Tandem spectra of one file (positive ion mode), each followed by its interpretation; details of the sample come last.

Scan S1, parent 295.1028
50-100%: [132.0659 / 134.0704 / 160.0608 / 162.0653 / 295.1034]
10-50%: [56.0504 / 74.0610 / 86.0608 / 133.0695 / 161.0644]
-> Low-mass fragments fit 132.0659 C5H10NO3+, 86.0608 C4H8NO+, 74.0610 C3H8NO+, 56.0504 C3H6N+. Retention time: 0.9 min.

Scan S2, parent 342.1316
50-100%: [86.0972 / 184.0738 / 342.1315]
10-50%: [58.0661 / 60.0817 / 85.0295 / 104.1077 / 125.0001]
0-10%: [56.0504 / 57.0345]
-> Ion C12H25NO8P+, likely [M+H]+ of C12H24NO8P; structure open. Class: Glycerophospholipids. Confidence 0.82. Retention time: 1.2 min.
Possible structures (probability): CC(=O)OCC(COP(=O)([O-])OCC[N+](C)(C)C)OC(C)=O as [M+H]+ 0.48 | CC(=O)OC(C)C(=O)OCCOP(=O)(O)OCC[N+](C)(C)C as [M+H]+ 0.06 | something else 0.46
Annotated peaks: 56.0504 C3H6N+ | 57.0345 C3H5O+ | 58.0661 C3H8N+ | 60.0817 C3H10N+ | 85.0295 C4H5O2+ | 86.0972 C5H12N+ | 104.1077 C5H14NO+ | 125.0001 C2H6O4P+ | 184.0738 C5H15NO4P+ loss of C7H10O4 | 342.1315 C12H25NO8P+ precursor

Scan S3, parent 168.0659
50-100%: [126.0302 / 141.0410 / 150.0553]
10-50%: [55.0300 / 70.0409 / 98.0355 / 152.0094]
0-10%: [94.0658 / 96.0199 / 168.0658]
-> Ion formula C8H10NO3+; adduct and structure open. This ion alone may not settle the call. Retention time: 1.2 min.

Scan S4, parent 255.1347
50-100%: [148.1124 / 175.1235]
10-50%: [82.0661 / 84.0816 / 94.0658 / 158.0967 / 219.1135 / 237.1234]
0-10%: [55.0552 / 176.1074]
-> Likely pyrraline, NC(CCCCn1c(C=O)ccc1CO)C(=O)O (C12H18N2O4, [M+H]+). Class: Carboxylic acids and derivatives. Confidence 0.70. Retention time: 4.5 min.
Possible structures for C12H18N2O4 [M+H]+ (probability): pyrraline, NC(CCCCn1c(C=O)ccc1CO)C(=O)O 0.70 | NC(CCCCc1cc(CO)[nH]c1C=O)C(=O)O 0.04 | something else 0.26
Annotated peaks: 55.0552 C4H7+ | 82.0661 C5H8N+ loss of C7H11NO4 | 84.0816 C5H10N+ loss of C7H9NO4 | 94.0658 C6H8N+ loss of C6H11NO4 | 148.1124 C10H14N+ loss of C2H5NO4 | 158.0967 C11H12N+ loss of CH7NO4 | 175.1235 C11H15N2+ loss of CH4O4 | 176.1074 C11H14NO+ loss of CH5NO3 | 219.1135 C12H15N2O2+ loss of 2 H2O

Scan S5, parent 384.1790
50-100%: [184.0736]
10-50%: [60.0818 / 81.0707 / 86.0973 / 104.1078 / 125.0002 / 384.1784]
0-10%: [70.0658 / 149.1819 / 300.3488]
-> A weak lead: LPC 7:1;O, C15H30NO8P, [M+H]+. Confidence 0.82. Retention time: 4.6 min.
Annotated peaks: 60.0818 C3H10N+ | 70.0658 C4H8N+ | 81.0707 C6H9+ | 86.0973 C5H12N+ | 104.1078 C5H14NO+ | 125.0002 C2H6O4P+ | 184.0736 C5H15NO4P+ | 384.1784 C15H31NO8P+ precursor

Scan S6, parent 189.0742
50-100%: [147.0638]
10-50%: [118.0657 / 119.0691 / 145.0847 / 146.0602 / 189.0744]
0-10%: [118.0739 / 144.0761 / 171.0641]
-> Reads as siloxane background ion. Confidence 0.95. Retention time: 4.6 min.

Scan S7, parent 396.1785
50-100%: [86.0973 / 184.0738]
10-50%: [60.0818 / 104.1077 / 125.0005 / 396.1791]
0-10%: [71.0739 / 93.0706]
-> Formula candidates: C16H31NO8P+ (score 0.75, explains 88%); C21H27NNaO5+ (score 0.23, explains 88%). Top candidate: [M+H]+ of C16H30NO8P. Under C16H31NO8P+: peaks explained: 184.0738 C5H15NO4P+, 125.0005 C2H6O4P+, 104.1077 C5H14NO+, 93.0706 C7H9+, 86.0973 C5H12N+, 60.0818 C3H10N+. Retention time: 4.6 min.

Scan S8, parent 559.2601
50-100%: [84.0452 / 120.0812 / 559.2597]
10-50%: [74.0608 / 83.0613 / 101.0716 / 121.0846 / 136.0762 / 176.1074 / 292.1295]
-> Ion C27H36N5O8+, likely [M+H]+ of C27H35N5O8; structure open. The selected precursor is its M+1 isotope peak. Confidence 0.90. Retention time: 4.7 min.

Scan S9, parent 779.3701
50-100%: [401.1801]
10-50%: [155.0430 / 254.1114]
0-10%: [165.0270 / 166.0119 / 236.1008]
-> Likely Val-Asn-Phe, CC(C)C(N)C(=O)NC(CC(N)=O)C(=O)NC(Cc1ccccc1)C(=O)O or a close isomer (C18H26N4O5, [2M+Na]+). This ion alone may not settle the call. Confidence 0.72. Retention time: 4.8 min.
Annotated peaks: 236.1008 C6H14N5O5+ | 254.1114 C6H16N5O6+

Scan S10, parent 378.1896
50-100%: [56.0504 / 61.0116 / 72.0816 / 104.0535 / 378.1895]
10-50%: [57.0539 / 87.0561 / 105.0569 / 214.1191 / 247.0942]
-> Formula candidates: C16H32N3O3S2+ (score 0.12, explains 84%). Low-mass fragments fit 87.0561 C3H7N2O+, 72.0816 C4H10N+, 56.0504 C3H6N+. Retention time: 4.9 min.

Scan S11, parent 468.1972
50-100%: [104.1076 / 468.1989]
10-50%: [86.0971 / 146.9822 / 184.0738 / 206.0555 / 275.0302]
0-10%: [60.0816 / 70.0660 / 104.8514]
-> Low-mass fragments fit 104.1076 C5H14NO+, 86.0971 C5H12N+, 70.0660 C4H8N+, 60.0816 C3H10N+. Retention time: 4.9 min.

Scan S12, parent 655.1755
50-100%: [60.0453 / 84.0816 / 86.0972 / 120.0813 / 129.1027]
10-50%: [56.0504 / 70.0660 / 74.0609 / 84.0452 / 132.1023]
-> Low-mass fragments fit 120.0813 C8H10N+, 86.0972 C5H12N+, 84.0816 C5H10N+, 84.0452 C4H6NO+, 74.0609 C3H8NO+, 70.0660 C4H8N+, 60.0453 C2H6NO+, 56.0504 C3H6N+. Retention time: 4.9 min.

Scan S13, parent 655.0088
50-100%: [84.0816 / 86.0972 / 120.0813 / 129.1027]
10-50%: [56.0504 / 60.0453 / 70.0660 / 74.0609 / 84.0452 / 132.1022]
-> Low-mass fragments fit 120.0813 C8H10N+, 86.0972 C5H12N+, 84.0816 C5H10N+, 84.0452 C4H6NO+, 74.0609 C3H8NO+, 70.0660 C4H8N+, 60.0453 C2H6NO+, 56.0504 C3H6N+. Retention time: 4.9 min.

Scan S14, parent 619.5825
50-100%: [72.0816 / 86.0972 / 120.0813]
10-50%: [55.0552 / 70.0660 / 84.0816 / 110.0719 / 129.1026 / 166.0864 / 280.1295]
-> Low-mass fragments fit 120.0813 C8H10N+, 110.0719 C5H8N3+, 86.0972 C5H12N+, 84.0816 C5H10N+, 72.0816 C4H10N+, 70.0660 C4H8N+, 55.0552 C4H7+. Retention time: 4.9 min.

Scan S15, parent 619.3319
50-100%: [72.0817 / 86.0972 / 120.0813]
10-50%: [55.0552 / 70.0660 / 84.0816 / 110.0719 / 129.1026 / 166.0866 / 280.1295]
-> Low-mass fragments fit 120.0813 C8H10N+, 110.0719 C5H8N3+, 86.0972 C5H12N+, 84.0816 C5H10N+, 72.0817 C4H10N+, 70.0660 C4H8N+, 55.0552 C4H7+. Retention time: 4.9 min.

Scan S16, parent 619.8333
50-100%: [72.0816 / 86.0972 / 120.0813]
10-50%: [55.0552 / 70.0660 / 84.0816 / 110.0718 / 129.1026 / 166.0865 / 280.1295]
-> Low-mass fragments fit 120.0813 C8H10N+, 110.0718 C5H8N3+, 86.0972 C5H12N+, 84.0816 C5H10N+, 72.0816 C4H10N+, 70.0660 C4H8N+, 55.0552 C4H7+. Retention time: 5.0 min.

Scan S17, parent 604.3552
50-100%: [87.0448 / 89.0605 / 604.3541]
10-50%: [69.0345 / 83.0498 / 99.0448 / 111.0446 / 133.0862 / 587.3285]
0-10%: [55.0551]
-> Ion C26H54NO14+, likely [M+NH4]+ of C26H50O14; structure open. Confidence 0.89. Retention time: 5.0 min.
Possible structures for C26H50O14 [M+NH4]+ (probability): OCCOCCOCCOCCOCCOC1COC2C(OCCOCCOCCOCCOCCO)COC12 (in silico) 0.11 | OCCOCCOCCOCCOCCOCCOC1COC2C(OCCOCCOCCOCCO)COC12 (in silico) 0.04 | something else 0.85
Annotated peaks: 55.0551 C4H7+ | 69.0345 C4H5O+ | 83.0498 C5H7O+ | 87.0448 C4H7O2+ | 89.0605 C4H9O2+ | 99.0448 C5H7O2+ | 111.0446 C6H7O2+ | 133.0862 C6H13O3+ | 587.3285 C26H51O14+ loss of NH3 | 604.3541 C26H54NO14+ precursor

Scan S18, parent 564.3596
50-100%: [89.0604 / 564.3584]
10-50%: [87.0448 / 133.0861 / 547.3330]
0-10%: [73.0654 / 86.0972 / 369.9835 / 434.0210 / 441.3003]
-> Low-mass fragments fit 89.0604 C4H9O2+, 87.0448 C4H7O2+, 86.0972 C5H12N+, 73.0654 C4H9O+. Retention time: 5.0 min.

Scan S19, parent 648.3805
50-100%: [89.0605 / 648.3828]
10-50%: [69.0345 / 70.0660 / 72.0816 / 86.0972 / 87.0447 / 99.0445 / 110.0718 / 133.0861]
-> Best ion formula, uncertain: C28H58NO15+. Confidence 0.88. Retention time: 5.1 min.
Annotated peaks: 69.0345 C4H5O+ | 87.0447 C4H7O2+ | 89.0605 C4H9O2+ | 99.0445 C5H7O2+ | 133.0861 C6H13O3+ | 648.3828 C28H58NO15+ precursor

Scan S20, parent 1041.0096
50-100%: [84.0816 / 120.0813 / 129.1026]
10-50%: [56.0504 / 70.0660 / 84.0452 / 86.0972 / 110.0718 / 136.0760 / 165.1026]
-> Low-mass fragments fit 120.0813 C8H10N+, 110.0718 C5H8N3+, 86.0972 C5H12N+, 84.0816 C5H10N+, 84.0452 C4H6NO+, 70.0660 C4H8N+, 56.0504 C3H6N+. Retention time: 5.1 min.

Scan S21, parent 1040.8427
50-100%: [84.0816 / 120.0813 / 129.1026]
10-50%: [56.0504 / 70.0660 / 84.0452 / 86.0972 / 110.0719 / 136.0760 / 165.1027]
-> Low-mass fragments fit 120.0813 C8H10N+, 110.0719 C5H8N3+, 86.0972 C5H12N+, 84.0816 C5H10N+, 84.0452 C4H6NO+, 70.0660 C4H8N+, 56.0504 C3H6N+. Retention time: 5.1 min.

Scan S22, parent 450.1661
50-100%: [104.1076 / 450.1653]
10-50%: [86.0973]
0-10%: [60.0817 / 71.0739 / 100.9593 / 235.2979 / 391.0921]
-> Low-mass fragments fit 104.1076 C5H14NO+, 86.0973 C5H12N+, 60.0817 C3H10N+. Retention time: 5.1 min.

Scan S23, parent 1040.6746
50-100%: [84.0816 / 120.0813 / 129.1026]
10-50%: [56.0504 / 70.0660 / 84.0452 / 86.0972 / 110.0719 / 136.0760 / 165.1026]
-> Low-mass fragments fit 120.0813 C8H10N+, 110.0719 C5H8N3+, 86.0972 C5H12N+, 84.0816 C5H10N+, 84.0452 C4H6NO+, 70.0660 C4H8N+, 56.0504 C3H6N+. Retention time: 5.1 min.

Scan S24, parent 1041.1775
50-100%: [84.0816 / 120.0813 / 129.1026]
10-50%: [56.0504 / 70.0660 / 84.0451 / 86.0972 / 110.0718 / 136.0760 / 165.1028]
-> Low-mass fragments fit 120.0813 C8H10N+, 110.0718 C5H8N3+, 86.0972 C5H12N+, 84.0816 C5H10N+, 84.0451 C4H6NO+, 70.0660 C4H8N+, 56.0504 C3H6N+. Retention time: 5.1 min.

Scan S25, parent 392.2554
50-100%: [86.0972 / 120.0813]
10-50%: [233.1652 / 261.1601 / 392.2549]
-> Tentatively Phe-Leu-Ile, CCC(C)C(NC(=O)C(CC(C)C)NC(=O)C(N)Cc1ccccc1)C(=O)O or a related isomer (C21H33N3O4, [M+H]+). Class: Polypeptides. Confidence 0.52. Retention time: 5.3 min.
Annotated peaks: 86.0972 C5H12N+ | 120.0813 C8H10N+ | 233.1652 C14H21N2O+ loss of C7H13NO3 | 261.1601 C15H21N2O2+ loss of C6H13NO2 | 392.2549 C21H34N3O4+ precursor

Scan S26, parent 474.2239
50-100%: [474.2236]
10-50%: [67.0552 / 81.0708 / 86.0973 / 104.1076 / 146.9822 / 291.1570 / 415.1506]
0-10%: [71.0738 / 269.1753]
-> A weak lead: LPC 12:2;O, C20H38NO8P, [M+Na]+. Confidence 0.72. Retention time: 5.5 min.
Annotated peaks: 67.0552 C5H7+ | 81.0708 C6H9+ | 86.0973 C5H12N+ | 104.1076 C5H14NO+ | 146.9822 C2H5NaO4P+ | 269.1753 C15H25O4+ | 415.1506 C17H29NaO8P+ loss of C3H9N | 474.2236 C20H38NNaO8P+ precursor

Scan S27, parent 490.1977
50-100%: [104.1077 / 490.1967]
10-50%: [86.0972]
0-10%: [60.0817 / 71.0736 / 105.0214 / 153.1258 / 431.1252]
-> Ion C20H38KNO8P+, likely [M+K]+ of C20H38NO8P; structure open. Class: Glycerophospholipids. This ion alone may not settle the call. Confidence 0.77. Retention time: 5.5 min.
Annotated peaks: 60.0817 C3H10N+ | 86.0972 C5H12N+ | 104.1077 C5H14NO+ | 431.1252 C17H29KO8P+ loss of C3H9N | 490.1967 C20H38KNO8P+ precursor

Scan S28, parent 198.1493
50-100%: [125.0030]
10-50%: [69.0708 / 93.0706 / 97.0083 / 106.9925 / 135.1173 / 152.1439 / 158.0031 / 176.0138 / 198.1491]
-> Best ion formula, uncertain: C11H20NO2+. Much of the strong signal is not assigned to this ion. Retention time: 5.6 min.

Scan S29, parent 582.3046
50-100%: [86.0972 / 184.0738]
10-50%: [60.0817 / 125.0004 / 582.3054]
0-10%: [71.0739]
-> Formula candidates: C31H45NNaO8+ (score 0.43, explains 88%). Low-mass fragments fit 86.0972 C5H12N+, 60.0817 C3H10N+. Retention time: 5.7 min.

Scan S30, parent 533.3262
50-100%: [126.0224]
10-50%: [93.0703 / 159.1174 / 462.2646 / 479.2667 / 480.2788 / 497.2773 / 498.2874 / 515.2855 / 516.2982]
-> Ion C26H49N2O7S+, likely [M+NH4]+ of C26H45NO7S; structure open. Class: Steroids and steroid derivatives. Confidence 0.96. Retention time: 5.8 min.
Possible structures for C26H45NO7S [M+NH4]+ (probability): CC(CCC(=O)NCCS(=O)(=O)O)C1CCC2C3(O)CCC4CC(O)CCC4(C)C3CC(O)C12C 0.09 | taurohyocholic acid, CC(CCC(=O)NCCS(=O)(=O)O)C1CCC2C3C(O)C(O)C4CC(O)CCC4(C)C3CCC12C 0.07 | CC(CCC(=O)NCCS(=O)(=O)O)C1CCC2(O)C3C(O)CC4CC(O)CCC4(C)C3CCC12C 0.03 | something else 0.81
Annotated peaks: 93.0703 C7H9+ | 126.0224 C2H8NO3S+ | 159.1174 C12H15+ | 480.2788 C26H42NO5S+ loss of 2 H2O + NH3

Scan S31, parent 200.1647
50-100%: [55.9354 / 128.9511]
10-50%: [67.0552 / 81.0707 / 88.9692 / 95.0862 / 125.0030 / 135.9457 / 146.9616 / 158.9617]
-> Best ion formula, uncertain: C11H22NO2+. This spectrum alone may not be enough to confirm it. Much of the strong signal is not assigned to this ion. Retention time: 6.0 min.

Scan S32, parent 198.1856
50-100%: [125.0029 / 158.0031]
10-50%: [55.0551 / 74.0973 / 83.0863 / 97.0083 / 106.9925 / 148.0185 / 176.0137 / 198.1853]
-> Best ion formula, uncertain: C12H24NO+. Much of the strong signal is not assigned to this ion. Retention time: 6.4 min.

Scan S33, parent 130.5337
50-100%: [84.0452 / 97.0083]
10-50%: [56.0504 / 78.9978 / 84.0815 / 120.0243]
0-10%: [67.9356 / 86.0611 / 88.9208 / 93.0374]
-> Not annotated. Retention time: 6.7 min.

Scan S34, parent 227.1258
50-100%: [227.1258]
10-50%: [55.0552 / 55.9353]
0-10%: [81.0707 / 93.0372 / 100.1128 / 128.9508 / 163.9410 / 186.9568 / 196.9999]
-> Best ion formula, uncertain: C8H15N6O2+. This ion alone may not settle the call. Retention time: 7.0 min.

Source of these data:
Organism: Mus musculus domesticus
Instrument: Q Exactive
Sample metadata: material: serum
Dataset: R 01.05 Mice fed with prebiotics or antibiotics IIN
Tags: Mice serum, antibiotics, prebiotics
